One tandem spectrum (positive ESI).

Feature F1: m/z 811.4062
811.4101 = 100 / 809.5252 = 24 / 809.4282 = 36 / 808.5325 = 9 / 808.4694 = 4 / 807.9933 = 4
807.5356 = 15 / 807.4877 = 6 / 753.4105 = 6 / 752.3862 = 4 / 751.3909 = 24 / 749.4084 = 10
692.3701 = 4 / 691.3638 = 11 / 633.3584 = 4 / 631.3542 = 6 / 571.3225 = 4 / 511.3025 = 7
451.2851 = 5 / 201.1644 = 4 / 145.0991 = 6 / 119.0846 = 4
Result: Tentative composition C39H64NaO16+. This scan alone may not settle the call. RT = 6.5 min

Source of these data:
Organism: Homo sapiens
Instrument: maXis
Study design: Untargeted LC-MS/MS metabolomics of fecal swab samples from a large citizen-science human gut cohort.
Clinical group: unhealthy (not otherwise specified)
Material: feces
Extract: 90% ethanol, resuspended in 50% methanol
Study: AmericanGut3K dataset
Accession: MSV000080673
